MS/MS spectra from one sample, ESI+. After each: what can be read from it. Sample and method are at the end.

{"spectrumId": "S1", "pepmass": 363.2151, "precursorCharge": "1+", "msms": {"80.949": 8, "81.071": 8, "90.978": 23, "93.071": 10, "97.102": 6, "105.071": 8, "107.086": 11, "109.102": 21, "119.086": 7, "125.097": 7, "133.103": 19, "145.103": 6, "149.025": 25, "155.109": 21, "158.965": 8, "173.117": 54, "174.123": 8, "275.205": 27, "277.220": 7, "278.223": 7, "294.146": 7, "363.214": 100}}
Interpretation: The ion is C19H32NaO5+. A better scan would help confirm this. Elutes at 4.5 min.

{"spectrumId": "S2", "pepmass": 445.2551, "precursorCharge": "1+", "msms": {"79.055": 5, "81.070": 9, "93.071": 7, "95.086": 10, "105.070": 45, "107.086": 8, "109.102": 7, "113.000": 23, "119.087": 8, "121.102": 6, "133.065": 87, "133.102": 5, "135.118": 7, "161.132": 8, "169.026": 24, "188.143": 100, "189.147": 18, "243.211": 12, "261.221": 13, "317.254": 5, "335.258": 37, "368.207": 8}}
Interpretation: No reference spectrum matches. Formula: undetermined. Fragments with one fitting formula: 161.132 C12H17+, 107.086 C8H11+, 105.070 C8H9+, 95.086 C7H11+, 81.070 C6H9+. Elutes at 4.5 min.

{"spectrumId": "S3", "pepmass": 333.2636, "precursorCharge": "1+", "msms": {"79.055": [28, "C6H7+"], "80.949": 16, "81.071": [90, "C6H9+"], "83.086": [22, "C6H11+"], "85.102": [16, "C6H13+"], "91.055": [17, "C7H7+"], "95.086": [90, "C7H11+"], "97.102": [25, "C7H13+"], "107.086": [22, "C8H11+"], "109.102": 74, "113.097": [23, "C7H13O+"], "121.103": 70, "123.117": [27, "C9H15+"], "128.956": 23, "129.988": 17, "133.103": 18, "135.118": 59, "165.130": 17, "173.207": 18, "279.231": [100, "C18H31O2+"], "280.238": 31, "293.140": 54}}
Interpretation: C18H37O5+; most likely C18H36O5 as [M+H]+. No structure assigned. Likely class: Fatty Acyls. (p = 0.92). Elutes at 4.4 min.
Possible structures for C18H36O5 [M+H]+ (probability): 9,11,12-trihydroxyoctadecanoic acid, CCCCCCC(O)C(O)CC(O)CCCCCCCC(=O)O 0.09 | 10,11,12-trihydroxyoctadecanoic acid, CCCCCCC(O)C(O)C(O)CCCCCCCCC(=O)O 0.06 | 9,10,12-trihydroxyoctadecanoic acid, CCCCCCC(O)CC(O)C(O)CCCCCCCC(=O)O 0.05 | something else 0.80

{"spectrumId": "S4", "pepmass": 311.1858, "precursorCharge": "1+", "msms": {"81.070": [7, "C6H9+"], "93.070": [6, "C7H9+"], "95.086": [8, "C7H11+"], "107.087": 4, "109.101": [5, "C8H13+"], "111.044": [5, "C6H7O2+"], "121.101": [6, "C9H13+"], "153.055": [7, "C8H9O3+"], "181.050": [5, "C9H9O4+"], "189.113": [4, "C9H17O4+"], "209.117": [100, "C12H17O3+"], "210.121": 17, "237.090": 4, "237.112": [81, "C13H17O4+"], "238.116": 14, "248.901": 8, "255.123": [16, "C13H19O5+"], "266.910": 6, "277.216": 6, "293.179": 6, "293.216": 5, "311.190": 7}}
Interpretation: C17H27O5+; most likely C17H26O5 as [M+H]+. No structure assigned. (p = 0.87). Elutes at 4.6 min.

{"spectrumId": "S5", "pepmass": 630.4448, "precursorCharge": "1+", "msms": {"89.061": 2, "103.075": [12, "C5H11O2+"], "117.092": [7, "C6H13O2+"], "131.070": [100, "C6H11O3+"], "132.075": 10, "189.114": 3, "447.352": 3}}
Interpretation: C30H64NO12+; most likely C30H60O12 as [M+NH4]+. No structure assigned. (p = 0.89). Elutes at 4.5 min.
Possible structures for C30H60O12 [M+NH4]+ (probability): CC(O)COC(C)COC(C)COC(C)COC(C)COC(C)COC(C)COC(C)COC(C)COC(C)C(=O)O (in silico) 0.17 | CC(O)COC(C)COC(C)COC(C)COC(C)COC(C)COC(C)COC(C)COC(C)COCCC(=O)O 0.06 | something else 0.77

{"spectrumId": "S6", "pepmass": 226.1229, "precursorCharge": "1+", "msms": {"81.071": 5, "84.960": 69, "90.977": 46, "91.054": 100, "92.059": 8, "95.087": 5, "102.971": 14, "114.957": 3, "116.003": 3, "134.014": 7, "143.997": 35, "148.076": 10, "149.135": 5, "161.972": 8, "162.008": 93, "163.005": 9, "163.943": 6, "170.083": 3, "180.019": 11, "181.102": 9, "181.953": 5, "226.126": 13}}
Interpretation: Best ion formula, uncertain: C15H16NO+. Much of the strong signal is not assigned to this ion. Elutes at 4.4 min.

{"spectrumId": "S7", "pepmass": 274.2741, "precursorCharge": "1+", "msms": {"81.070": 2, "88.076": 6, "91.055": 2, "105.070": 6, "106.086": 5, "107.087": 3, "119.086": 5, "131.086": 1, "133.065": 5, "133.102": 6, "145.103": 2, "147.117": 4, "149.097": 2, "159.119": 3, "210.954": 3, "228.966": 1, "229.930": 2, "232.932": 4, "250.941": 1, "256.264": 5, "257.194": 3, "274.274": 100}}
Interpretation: The ion is C16H36NO2+. Elutes at 4.5 min.

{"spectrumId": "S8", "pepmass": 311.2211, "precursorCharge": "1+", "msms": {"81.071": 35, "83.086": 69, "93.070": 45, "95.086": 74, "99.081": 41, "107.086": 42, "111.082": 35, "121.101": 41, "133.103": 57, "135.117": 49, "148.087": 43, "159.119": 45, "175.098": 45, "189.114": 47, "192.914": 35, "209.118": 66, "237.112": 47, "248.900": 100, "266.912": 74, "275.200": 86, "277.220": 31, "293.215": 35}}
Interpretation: The ion is C18H31O4+. Elutes at 4.6 min.

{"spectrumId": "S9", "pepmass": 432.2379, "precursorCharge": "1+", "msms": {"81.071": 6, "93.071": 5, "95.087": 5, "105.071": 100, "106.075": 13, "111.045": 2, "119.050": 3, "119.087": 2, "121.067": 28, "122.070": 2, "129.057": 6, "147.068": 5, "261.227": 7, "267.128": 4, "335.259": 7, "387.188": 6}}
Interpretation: The ion is C24H34NO6+. A better scan would help confirm this. Elutes at 4.4 min.

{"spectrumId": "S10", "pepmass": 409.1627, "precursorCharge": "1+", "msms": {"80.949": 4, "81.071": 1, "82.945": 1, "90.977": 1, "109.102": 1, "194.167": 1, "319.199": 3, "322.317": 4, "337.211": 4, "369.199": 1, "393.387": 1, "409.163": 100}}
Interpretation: Best ion formula, uncertain: C22H26NaO6+. A better scan would help confirm this. Elutes at 4.4 min.

{"spectrumId": "S11", "pepmass": 433.2354, "precursorCharge": "1+", "msms": {"79.055": [12, "C6H7+"], "81.070": [22, "C6H9+"], "90.977": 10, "93.071": [20, "C7H9+"], "95.086": [23, "C7H11+"], "98.985": [16, "H4O4P+"], "105.070": [100, "C8H9+"], "106.074": 14, "107.087": [6, "C8H11+"], "109.102": 12, "119.087": [6, "C9H11+"], "121.065": [26, "C8H9O+"], "121.103": 12, "135.118": [8, "C10H15+"], "145.103": 7, "149.134": 5, "220.937": 11, "243.214": 19, "261.221": [30, "C18H29O+"], "262.227": 9, "335.257": [61, "C21H35O3+"], "336.266": [16, "C21H36O3+•"]}}
Interpretation: C21H38O7P+; most likely C21H37O7P as [M+H]+. No structure assigned. Likely class: Glycerophospholipids. A better scan would help confirm this. (p = 0.84). Elutes at 4.4 min.

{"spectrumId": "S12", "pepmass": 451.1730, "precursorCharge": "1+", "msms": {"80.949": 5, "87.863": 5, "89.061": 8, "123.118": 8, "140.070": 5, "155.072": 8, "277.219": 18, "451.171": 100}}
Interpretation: Best ion formula, uncertain: C24H28NaO7+. A better scan would help confirm this. Elutes at 4.4 min.

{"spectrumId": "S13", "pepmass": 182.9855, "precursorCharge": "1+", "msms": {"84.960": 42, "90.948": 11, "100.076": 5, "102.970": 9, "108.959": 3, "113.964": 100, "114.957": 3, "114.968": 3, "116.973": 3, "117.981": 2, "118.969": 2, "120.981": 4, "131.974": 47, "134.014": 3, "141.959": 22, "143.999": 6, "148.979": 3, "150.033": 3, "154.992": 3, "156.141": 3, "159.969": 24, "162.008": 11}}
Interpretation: Likely inorganic or metal-containing ion. (p = 0.80). Elutes at 4.5 min.

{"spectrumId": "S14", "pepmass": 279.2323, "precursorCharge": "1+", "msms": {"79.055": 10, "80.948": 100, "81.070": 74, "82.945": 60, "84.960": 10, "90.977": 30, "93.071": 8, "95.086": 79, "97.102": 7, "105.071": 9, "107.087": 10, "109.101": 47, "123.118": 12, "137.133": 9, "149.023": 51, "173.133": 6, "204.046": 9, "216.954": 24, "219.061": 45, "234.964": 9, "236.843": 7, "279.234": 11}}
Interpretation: The ion is C18H31O2+. A better scan would help confirm this. Elutes at 4.5 min.

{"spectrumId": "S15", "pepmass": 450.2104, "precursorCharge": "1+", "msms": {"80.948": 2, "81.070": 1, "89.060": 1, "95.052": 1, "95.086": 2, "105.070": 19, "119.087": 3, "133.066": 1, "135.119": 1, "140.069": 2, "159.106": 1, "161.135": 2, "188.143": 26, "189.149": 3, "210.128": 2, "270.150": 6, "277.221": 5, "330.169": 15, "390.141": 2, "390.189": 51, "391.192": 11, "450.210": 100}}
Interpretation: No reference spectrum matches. Formula: undetermined. Losses from the precursor: C2H4O2 to 390.189. Fragments with one fitting formula: 119.087 C9H11+, 105.070 C8H9+. Elutes at 4.5 min.

{"spectrumId": "S16", "pepmass": 460.3279, "precursorCharge": "1+", "msms": {"81.070": [16, "C6H9+"], "91.055": [8, "C7H7+"], "94.066": [12, "C6H8N+"], "95.086": [15, "C7H11+"], "109.103": 8, "119.087": 16, "120.081": [27, "C8H10N+"], "162.078": 8, "166.089": 10, "262.253": [17, "C18H32N+"], "274.253": 17, "280.263": [16, "C18H34NO+"], "304.264": 24, "394.295": [41, "C23H40NO4+"], "395.306": 12, "406.295": [37, "C24H40NO4+"], "407.299": 14, "414.301": 16, "424.306": [100, "C24H42NO5+"], "425.310": 46, "442.317": [64, "C24H44NO6+"], "443.318": 20}}
Interpretation: The ion is C24H46NO7+. A better scan would help confirm this. (p = 0.91). Elutes at 4.6 min.

{"spectrumId": "S17", "pepmass": 487.2433, "precursorCharge": "1+", "msms": {"81.071": [16, "C6H9+"], "90.977": 4, "91.055": 3, "93.071": [4, "C7H9+"], "95.086": [6, "C7H11+"], "105.071": 4, "107.086": [5, "C8H11+"], "109.102": [6, "C8H13+"], "123.118": 5, "134.982": [100, "CH5NaO4P+"], "198.187": 4, "335.264": 20, "336.266": 4, "357.240": 23, "375.257": 13, "403.418": 3, "469.233": [57, "C22H39NaO7P+"], "470.244": 18}}
Interpretation: Best ion formula, uncertain: C22H41NaO8P+. (p = 0.59). Elutes at 4.5 min.

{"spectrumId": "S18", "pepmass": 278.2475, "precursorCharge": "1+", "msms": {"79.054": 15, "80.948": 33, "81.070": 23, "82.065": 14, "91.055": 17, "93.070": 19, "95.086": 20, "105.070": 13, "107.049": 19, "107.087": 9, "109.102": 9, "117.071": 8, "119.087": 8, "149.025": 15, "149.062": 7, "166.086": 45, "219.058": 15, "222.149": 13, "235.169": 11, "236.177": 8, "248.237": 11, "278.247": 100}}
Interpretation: The ion is C18H32NO+. A better scan would help confirm this. Elutes at 4.6 min.

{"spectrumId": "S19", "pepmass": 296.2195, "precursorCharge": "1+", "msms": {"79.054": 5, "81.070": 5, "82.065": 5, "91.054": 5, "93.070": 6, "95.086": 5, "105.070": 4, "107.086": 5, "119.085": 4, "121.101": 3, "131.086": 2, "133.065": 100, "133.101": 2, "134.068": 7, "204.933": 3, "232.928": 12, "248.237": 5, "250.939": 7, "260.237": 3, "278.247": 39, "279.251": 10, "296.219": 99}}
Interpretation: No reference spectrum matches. Formula: undetermined. Fragments with one fitting formula: 93.070 C7H9+, 81.070 C6H9+, 79.054 C6H7+. Elutes at 4.6 min.

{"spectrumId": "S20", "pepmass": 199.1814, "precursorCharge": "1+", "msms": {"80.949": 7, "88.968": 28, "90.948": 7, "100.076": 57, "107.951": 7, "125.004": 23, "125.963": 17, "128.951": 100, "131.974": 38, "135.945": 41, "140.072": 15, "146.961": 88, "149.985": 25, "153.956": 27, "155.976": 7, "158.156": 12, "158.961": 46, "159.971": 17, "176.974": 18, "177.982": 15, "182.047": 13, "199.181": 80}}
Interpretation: Best ion formula, uncertain: C11H23N2O+. This spectrum alone may not be enough to confirm it. Much of the strong signal is not assigned to this ion. Elutes at 4.5 min.

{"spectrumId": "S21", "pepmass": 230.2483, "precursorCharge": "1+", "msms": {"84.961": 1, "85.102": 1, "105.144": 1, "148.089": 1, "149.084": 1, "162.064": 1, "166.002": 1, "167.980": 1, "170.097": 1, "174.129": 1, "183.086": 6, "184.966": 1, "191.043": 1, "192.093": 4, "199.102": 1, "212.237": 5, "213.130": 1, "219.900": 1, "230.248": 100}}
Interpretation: Best ion formula, uncertain: C14H32NO+. Elutes at 4.4 min.

{"spectrumId": "S22", "pepmass": 478.3382, "precursorCharge": "1+", "msms": {"81.071": [10, "C6H9+"], "84.045": [9, "C4H6NO+"], "85.029": [11, "C4H5O2+"], "86.061": [10, "C4H8NO+"], "95.086": [5, "C7H11+"], "102.055": [23, "C4H8NO2+"], "104.072": [14, "C4H10NO2+"], "140.070": [5, "C7H10NO2+"], "188.093": 5, "206.102": [26, "C8H16NO5+"], "224.113": [25, "C8H18NO6+"], "280.264": [20, "C18H34NO+"], "293.215": 4, "298.273": [20, "C18H36NO2+"], "316.251": 6, "316.285": [100, "C18H38NO3+"], "317.289": 24, "340.291": 12, "358.295": [21, "C20H40NO4+"], "442.324": 10, "460.327": [17, "C24H46NO7+"], "478.338": [98, "C24H48NO8+ (precursor)"]}}
Interpretation: C24H48NO8+; most likely C24H47NO8 as [M+H]+. No structure assigned. A better scan would help confirm this. (p = 0.86). Elutes at 4.4 min.

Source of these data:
Species: Zea mays
MS platform: Q-Exactive
Preparation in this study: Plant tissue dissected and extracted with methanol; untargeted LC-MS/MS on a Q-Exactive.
This injection: extract: methanol; material: corn plant tissue; treatment: untreated control
Project: Corn-Bacillus Interaction V
